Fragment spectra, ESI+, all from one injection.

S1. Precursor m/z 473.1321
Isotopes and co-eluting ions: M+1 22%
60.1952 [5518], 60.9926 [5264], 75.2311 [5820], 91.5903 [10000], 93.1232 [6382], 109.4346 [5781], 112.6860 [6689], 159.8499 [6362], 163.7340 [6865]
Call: Ion formula C21H26KN2O8+; adduct and structure open. This ion alone may not settle the call. Much of the strong signal is not assigned to this ion. Retention 32.4 min. Energy setting: 30.

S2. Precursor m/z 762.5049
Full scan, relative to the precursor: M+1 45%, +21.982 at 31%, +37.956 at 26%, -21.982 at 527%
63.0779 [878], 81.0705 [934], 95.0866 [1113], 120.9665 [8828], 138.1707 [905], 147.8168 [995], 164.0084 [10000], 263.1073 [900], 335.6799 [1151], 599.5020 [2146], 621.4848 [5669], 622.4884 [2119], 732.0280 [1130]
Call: C41H74NNaO8P+; most likely C41H74NO8P as [M+Na]+. No structure assigned. Retention 32.3 min. Energy setting: 30.

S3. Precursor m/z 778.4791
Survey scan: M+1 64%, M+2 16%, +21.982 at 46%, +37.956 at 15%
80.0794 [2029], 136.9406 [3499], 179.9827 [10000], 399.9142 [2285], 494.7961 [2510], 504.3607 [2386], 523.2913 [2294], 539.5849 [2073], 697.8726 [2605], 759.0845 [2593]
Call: Ion formula C41H74KNO8P+; adduct and structure open. This ion alone may not settle the call. Much of the strong signal is not assigned to this ion. Retention 32.3 min. Energy setting: 30.

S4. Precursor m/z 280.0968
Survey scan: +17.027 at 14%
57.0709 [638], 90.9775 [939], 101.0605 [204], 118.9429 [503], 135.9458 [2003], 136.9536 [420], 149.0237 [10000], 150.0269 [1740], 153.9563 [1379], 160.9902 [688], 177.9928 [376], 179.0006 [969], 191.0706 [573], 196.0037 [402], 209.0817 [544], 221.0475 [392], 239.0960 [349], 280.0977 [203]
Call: Formula candidates: C17H14NO3+ (34% of fragment height). The first would be C17H13NO3 as [M+H]+. If C17H14NO3+: peaks explained: 191.0706 C11H11O3+, 149.0237 C8H5O3+. Retention 32.4 min. Energy setting: 30.

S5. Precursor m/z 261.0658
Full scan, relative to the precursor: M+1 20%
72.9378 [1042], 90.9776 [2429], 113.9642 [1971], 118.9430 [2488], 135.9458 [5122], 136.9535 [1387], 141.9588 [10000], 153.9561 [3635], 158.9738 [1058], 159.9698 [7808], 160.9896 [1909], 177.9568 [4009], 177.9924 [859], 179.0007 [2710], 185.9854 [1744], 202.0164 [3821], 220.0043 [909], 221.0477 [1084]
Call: Likely iron adduct ion: FeC9H19NO4+. Retention 32.3 min. Energy setting: 30.

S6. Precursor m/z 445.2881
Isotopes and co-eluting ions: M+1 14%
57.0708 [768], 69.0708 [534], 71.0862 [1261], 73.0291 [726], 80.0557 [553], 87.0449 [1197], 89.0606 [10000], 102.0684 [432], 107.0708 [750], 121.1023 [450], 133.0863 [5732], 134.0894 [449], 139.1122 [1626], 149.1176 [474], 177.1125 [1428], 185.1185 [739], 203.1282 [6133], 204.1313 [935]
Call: No confident match or formula. Retention 32.3 min. Energy setting: 30.

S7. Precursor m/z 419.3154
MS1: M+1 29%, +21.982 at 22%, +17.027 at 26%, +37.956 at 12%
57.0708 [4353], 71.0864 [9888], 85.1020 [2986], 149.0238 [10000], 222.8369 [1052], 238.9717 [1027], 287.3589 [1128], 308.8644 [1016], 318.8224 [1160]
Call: C26H43O4+; most likely C26H42O4 as [M+H]+. No structure assigned. Likely class: Benzene and substituted derivatives. Retention 32.4 min. Energy setting: 30.
Fragment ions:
57.0708 C4H9+
71.0864 C5H11+
85.1020 C6H13+
149.0238 C8H5O3+
Structure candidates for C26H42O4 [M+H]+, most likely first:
0.30 Diisononyl phthalate, CC(C)CCCCCCOC(=O)c1ccccc1C(=O)OCCCCCCC(C)C
0.05 Bis(3,5,5-trimethylhexyl) phthalate, CC(CCOC(=O)c1ccccc1C(=O)OCCC(C)CC(C)(C)C)CC(C)(C)C
0.03 bis(2,4-dimethylheptyl) benzene-1,2-dicarboxylate, CCCC(C)CC(C)COC(=O)c1ccccc1C(=O)OCC(C)CC(C)CCC
0.62 none of these

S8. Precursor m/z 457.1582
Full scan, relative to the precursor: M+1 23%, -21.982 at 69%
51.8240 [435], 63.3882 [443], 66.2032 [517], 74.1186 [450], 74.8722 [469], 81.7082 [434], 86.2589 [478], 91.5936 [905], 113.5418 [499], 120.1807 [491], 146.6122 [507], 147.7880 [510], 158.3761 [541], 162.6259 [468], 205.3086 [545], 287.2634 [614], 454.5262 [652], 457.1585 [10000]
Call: Ion formula C21H26N2NaO8+; adduct and structure open. This ion alone may not settle the call. Retention 32.4 min. Energy setting: 30.

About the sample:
Organism listed for the study: Reticulitermes speratus
Acquired on: Q Exactive
This injection: tissue: Soldier midgut content; organism: Reticulitermes speratus; isolate: SMC_MT552
